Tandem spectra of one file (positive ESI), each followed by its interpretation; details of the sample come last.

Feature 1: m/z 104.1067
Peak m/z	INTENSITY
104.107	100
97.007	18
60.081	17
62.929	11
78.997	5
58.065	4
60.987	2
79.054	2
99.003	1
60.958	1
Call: [M]+ of C5H14NO; best candidate, uncertain: Choline, C[N+](C)(C)CCO. Observed at 5.5 min.

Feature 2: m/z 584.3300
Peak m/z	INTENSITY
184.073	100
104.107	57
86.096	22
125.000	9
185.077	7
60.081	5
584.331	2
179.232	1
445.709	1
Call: Tentatively the lipid LPC 22:6;O (C30H50NO8P, [M+H]+). Estimated probability 0.59. Observed at 5.6 min.
Assigned peaks: m/z 60.081 C3H10N+ | m/z 86.096 C5H12N+ | m/z 104.107 C5H14NO+ | m/z 125.000 C2H6O4P+ | m/z 184.073 C5H15NO4P+ | m/z 584.331 C30H51NO8P+ precursor

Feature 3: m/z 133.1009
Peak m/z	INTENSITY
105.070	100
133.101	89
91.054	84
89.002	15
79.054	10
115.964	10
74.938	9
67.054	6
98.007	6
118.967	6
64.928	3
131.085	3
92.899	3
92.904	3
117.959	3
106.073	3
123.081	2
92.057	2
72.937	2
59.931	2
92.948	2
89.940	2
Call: Ion C10H13+, likely [M+H-H2O]+ of C10H14O; structure open. This scan alone may not settle the call. Estimated probability 0.89. Observed at 5.7 min.
Assigned peaks: m/z 67.054 C5H7+ loss of C5H6 | m/z 79.054 C6H7+ loss of C4H6 | m/z 91.054 C7H7+ loss of C3H6 | m/z 105.070 C8H9+ loss of C2H4 | m/z 133.101 C10H13+ precursor
Candidates for C10H14O [M+H-H2O]+, with the chance of each: 4-tert-Butylphenol, CC(C)(C)c1ccc(O)cc1, p=12% | p-Cymen-8-ol, Cc1ccc(C(C)(C)O)cc1, p=4% | Cuminyl alcohol, CC(C)c1ccc(CO)cc1, p=3% | other, p=81%

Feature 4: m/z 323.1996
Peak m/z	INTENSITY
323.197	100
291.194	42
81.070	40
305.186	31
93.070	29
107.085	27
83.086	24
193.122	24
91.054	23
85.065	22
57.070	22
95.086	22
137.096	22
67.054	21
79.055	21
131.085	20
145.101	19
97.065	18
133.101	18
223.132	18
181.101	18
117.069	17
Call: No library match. No confident formula. Small ions: 145.101 C11H13+, 137.096 C9H13O+, 133.101 C10H13+, 131.085 C10H11+, 117.069 C9H9+, 107.085 C8H11+, 97.065 C6H9O+, 95.086 C7H11+, 93.070 C7H9+, 91.054 C7H7+, 85.065 C5H9O+, 83.086 C6H11+, 81.070 C6H9+, 79.055 C6H7+, 67.054 C5H7+, 57.070 C4H9+. Commonly read as 91.054 (benzyl or tropylium), though other structures fit. Observed at 5.7 min.

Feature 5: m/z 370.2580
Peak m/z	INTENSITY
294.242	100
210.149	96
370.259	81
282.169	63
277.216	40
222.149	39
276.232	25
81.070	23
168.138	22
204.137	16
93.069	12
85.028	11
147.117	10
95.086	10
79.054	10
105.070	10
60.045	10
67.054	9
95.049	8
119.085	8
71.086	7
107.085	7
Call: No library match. Ranked ion formulas (unconfirmed): C20H36NO5+, score 0.88. Assuming C20H36NO5+: peaks explained: 294.242 C18H32NO2+, 282.169 C15H24NO4+, 277.216 C18H29O2+, 276.232 C18H30NO+, 222.149 C13H20NO2+, 210.149 C12H20NO2+, 168.138 C10H18NO+, 147.117 C11H15+, 119.085 C9H11+, 107.085 C8H11+, 105.070 C8H9+, 95.086 C7H11+, 95.049 C6H7O+, 93.069 C7H9+, 85.028 C4H5O2+, 81.070 C6H9+, 79.054 C6H7+, 71.086 C5H11+, 67.054 C5H7+, 60.045 C2H6NO+. Observed at 5.8 min.

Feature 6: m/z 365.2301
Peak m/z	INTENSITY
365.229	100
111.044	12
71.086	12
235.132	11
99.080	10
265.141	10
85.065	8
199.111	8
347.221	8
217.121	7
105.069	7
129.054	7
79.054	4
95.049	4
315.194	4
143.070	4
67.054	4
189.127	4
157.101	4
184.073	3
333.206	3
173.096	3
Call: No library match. Ranked ion formulas (unconfirmed): C21H33O5+, score 0.87. Assuming C21H33O5+: fragments: 347.221 C21H31O4+, 333.206 C20H29O4+, 315.194 C20H27O3+, 235.132 C14H19O3+, 199.111 C14H15O+, 189.127 C13H17O+, 173.096 C12H13O+, 157.101 C12H13+, 143.070 C7H11O3+, 129.054 C6H9O3+, 111.044 C6H7O2+, 105.069 C8H9+, 99.080 C6H11O+, 95.049 C6H7O+, 85.065 C5H9O+, 79.054 C6H7+, 71.086 C5H11+, 67.054 C5H7+. Precursor loses H2O to 347.221. Observed at 5.9 min.

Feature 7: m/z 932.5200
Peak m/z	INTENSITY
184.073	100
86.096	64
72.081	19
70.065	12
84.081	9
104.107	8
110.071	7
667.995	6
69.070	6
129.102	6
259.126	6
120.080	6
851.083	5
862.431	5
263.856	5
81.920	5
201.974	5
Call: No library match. No confident formula. Small ions: 120.080 C8H10N+, 104.107 C5H14NO+, 86.096 C5H12N+, 84.081 C5H10N+, 72.081 C4H10N+, 70.065 C4H8N+, 69.070 C5H9+. Observed at 5.9 min.

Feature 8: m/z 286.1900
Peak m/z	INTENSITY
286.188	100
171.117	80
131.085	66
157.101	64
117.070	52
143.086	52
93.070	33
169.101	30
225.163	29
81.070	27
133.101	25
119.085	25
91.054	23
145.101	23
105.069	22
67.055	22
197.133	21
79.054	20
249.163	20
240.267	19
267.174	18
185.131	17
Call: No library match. Ranked ion formulas (unconfirmed): C17H24N3O+, score 0.25. Small ions: 171.117 C13H15+, 169.101 C13H13+, 157.101 C12H13+, 145.101 C11H13+, 143.086 C11H11+, 133.101 C10H13+, 131.085 C10H11+, 119.085 C9H11+, 117.070 C9H9+, 105.069 C8H9+, 93.070 C7H9+, 91.054 C7H7+, 81.070 C6H9+, 79.054 C6H7+, 67.055 C5H7+. Commonly read as 91.054 (benzyl or tropylium), though other structures fit. Observed at 5.9 min.

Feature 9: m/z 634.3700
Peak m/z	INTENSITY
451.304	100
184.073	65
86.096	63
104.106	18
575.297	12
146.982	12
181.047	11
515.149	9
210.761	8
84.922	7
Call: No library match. Ranked ion formulas (unconfirmed): C36H53NNaO7+, score 0.22. Precursor loses C3H9N to 575.297. Small ions: 104.106 C5H14NO+, 86.096 C5H12N+. Commonly read as 104.106 (choline), though other structures fit. Observed at 5.9 min.

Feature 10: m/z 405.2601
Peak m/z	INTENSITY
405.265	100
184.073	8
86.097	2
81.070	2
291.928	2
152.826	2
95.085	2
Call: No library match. No confident formula. Small ions: 95.085 C7H11+, 86.097 C5H12N+, 81.070 C6H9+. Observed at 6.0 min.

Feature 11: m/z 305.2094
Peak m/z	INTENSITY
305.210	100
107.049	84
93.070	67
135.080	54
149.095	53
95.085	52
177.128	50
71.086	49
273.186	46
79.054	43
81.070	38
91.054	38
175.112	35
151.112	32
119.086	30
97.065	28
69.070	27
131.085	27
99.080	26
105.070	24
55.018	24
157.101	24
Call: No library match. No confident formula. Small ions: 157.101 C12H13+, 151.112 C10H15O+, 135.080 C9H11O+, 131.085 C10H11+, 119.086 C9H11+, 107.049 C7H7O+, 105.070 C8H9+, 99.080 C6H11O+, 97.065 C6H9O+, 95.085 C7H11+, 93.070 C7H9+, 91.054 C7H7+, 81.070 C6H9+, 79.054 C6H7+, 71.086 C5H11+, 69.070 C5H9+, 55.018 C3H3O+. Commonly read as 91.054 (benzyl or tropylium), though other structures fit. Observed at 6.0 min.

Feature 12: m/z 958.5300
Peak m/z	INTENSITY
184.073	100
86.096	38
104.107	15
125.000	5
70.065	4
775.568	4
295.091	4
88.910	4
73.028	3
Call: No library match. No confident formula. Small ions: 104.107 C5H14NO+, 86.096 C5H12N+. Observed at 6.0 min.

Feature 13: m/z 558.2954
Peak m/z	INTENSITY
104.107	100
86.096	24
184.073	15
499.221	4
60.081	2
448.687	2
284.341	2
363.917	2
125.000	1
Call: Tentatively the lipid LPC 18:2 (C26H50NO7P, [M+K]+). Estimated probability 0.57. Observed at 6.0 min.
Assigned peaks: m/z 86.096 C5H12N+ | m/z 104.107 C5H14NO+

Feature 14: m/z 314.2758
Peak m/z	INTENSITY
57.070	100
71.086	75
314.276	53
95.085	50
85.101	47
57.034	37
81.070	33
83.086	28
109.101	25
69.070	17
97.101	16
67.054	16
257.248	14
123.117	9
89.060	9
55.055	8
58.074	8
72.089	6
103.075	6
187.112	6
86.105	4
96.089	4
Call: Tentatively the lipid MG 16:0 (C19H38O4, [M+H-H2O]+). The selected precursor is its M+1 isotope peak. Estimated probability 0.58. Observed at 6.1 min.

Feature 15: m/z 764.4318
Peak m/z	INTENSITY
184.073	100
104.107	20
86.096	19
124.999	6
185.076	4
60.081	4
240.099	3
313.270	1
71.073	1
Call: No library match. No confident formula. Small ions: 104.107 C5H14NO+, 86.096 C5H12N+. Commonly read as 104.107 (choline), though other structures fit. Observed at 6.1 min.

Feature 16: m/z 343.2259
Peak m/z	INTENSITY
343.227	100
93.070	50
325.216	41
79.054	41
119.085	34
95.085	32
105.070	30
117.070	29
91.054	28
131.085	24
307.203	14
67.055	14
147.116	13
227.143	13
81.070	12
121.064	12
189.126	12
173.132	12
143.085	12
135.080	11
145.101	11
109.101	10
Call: Ion C22H31O3+, likely [M+H]+ of C22H30O3; structure open. Estimated probability 0.84. Observed at 6.1 min.
Assigned peaks: m/z 67.055 C5H7+ | m/z 79.054 C6H7+ | m/z 81.070 C6H9+ | m/z 91.054 C7H7+ | m/z 93.070 C7H9+ | m/z 95.085 C7H11+ | m/z 105.070 C8H9+ | m/z 109.101 C8H13+ | m/z 117.070 C9H9+ | m/z 119.085 C9H11+ | m/z 121.064 C8H9O+ | m/z 131.085 C10H11+ | m/z 135.080 C9H11O+ | m/z 143.085 C11H11+ | m/z 145.101 C11H13+ | m/z 147.116 C11H15+ | m/z 173.132 C13H17+ | m/z 189.126 C13H17O+ | m/z 227.143 C16H19O+ | m/z 325.216 C22H29O2+ loss of H2O | m/z 343.227 C22H31O3+ precursor
Candidates, with the chance of each: Iloprost, CC#CCC(C)C(O)C=CC1C(O)CC2CC(=CCCCC(=O)O)CC21 as [M+H-H2O]+, p=11% | CC12CCC3C(CC(O)C45CC4CCC35C)C1CCC21C=CC(=O)O1 as [M+H]+, p=4% | CCC=CCC1OC1=CC=CCC=CCC=CCC=CCCC(=O)O as [M+H]+, p=3% | other, p=82%

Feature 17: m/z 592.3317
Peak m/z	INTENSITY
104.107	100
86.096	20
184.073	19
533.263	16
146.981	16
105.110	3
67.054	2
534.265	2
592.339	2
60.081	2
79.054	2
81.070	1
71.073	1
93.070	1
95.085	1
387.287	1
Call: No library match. No confident formula. Small ions: 104.107 C5H14NO+, 86.096 C5H12N+. Commonly read as 104.107 (choline), though other structures fit. Observed at 6.2 min.

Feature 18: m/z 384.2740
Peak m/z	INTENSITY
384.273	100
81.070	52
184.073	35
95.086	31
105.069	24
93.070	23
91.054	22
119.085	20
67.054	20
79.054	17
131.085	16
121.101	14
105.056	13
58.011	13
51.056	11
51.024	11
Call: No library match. No confident formula. Small ions: 131.085 C10H11+, 121.101 C9H13+, 119.085 C9H11+, 105.069 C8H9+, 95.086 C7H11+, 93.070 C7H9+, 91.054 C7H7+, 81.070 C6H9+, 79.054 C6H7+, 67.054 C5H7+. Commonly read as 91.054 (benzyl or tropylium), though other structures fit. Observed at 6.2 min.

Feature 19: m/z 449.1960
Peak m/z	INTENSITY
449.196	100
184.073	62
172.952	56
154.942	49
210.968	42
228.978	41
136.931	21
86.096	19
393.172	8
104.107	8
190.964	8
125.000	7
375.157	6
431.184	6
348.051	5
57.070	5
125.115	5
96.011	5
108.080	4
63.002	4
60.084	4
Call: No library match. No confident formula. Small ions: 108.080 C7H10N+, 104.107 C5H14NO+, 86.096 C5H12N+, 57.070 C4H9+. Observed at 6.2 min.

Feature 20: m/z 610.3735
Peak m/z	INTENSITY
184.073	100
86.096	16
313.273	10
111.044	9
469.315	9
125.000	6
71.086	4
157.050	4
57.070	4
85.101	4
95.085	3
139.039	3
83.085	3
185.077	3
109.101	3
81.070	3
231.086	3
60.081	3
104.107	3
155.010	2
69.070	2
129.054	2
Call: Ion C29H57NO10P+, likely [M+H]+ of C29H56NO10P; structure open. Likely class: Glycerophospholipids. Estimated probability 0.85. Observed at 6.3 min.
Assigned peaks: m/z 71.086 C5H11+ | m/z 86.096 C5H12N+ | m/z 111.044 C6H7O2+ | m/z 125.000 C2H6O4P+ | m/z 157.050 C7H9O4+ | m/z 184.073 C5H15NO4P+ | m/z 313.273 C19H37O3+ | m/z 469.315 C26H45O7+

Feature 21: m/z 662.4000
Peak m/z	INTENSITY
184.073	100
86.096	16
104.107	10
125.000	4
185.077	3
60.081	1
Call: Ion formula probably C33H61NO10P+. Observed at 6.4 min.
Assigned peaks: m/z 86.096 C5H12N+ | m/z 104.107 C5H14NO+ | m/z 125.000 C2H6O4P+ | m/z 184.073 C5H15NO4P+

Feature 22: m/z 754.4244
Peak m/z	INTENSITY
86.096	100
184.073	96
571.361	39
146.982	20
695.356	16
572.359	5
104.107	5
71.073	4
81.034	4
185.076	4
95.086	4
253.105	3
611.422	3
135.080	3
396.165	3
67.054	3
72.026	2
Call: Ion formula probably C37H66NNaO11P+. Estimated probability 0.40. Observed at 6.5 min.
Assigned peaks: m/z 86.096 C5H12N+ | m/z 104.107 C5H14NO+ | m/z 146.982 C2H5NaO4P+

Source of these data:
Organism: Mus musculus
Acquired on: Q Exactive
Preparation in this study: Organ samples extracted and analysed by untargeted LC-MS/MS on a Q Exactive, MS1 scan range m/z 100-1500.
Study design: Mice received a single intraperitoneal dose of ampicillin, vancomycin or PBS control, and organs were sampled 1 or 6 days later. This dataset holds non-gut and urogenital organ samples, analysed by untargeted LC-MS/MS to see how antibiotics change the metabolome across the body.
Sex: female
Data set: ABX 3D Mouse Plates 22-28
Keywords: 3DMouse
MassIVE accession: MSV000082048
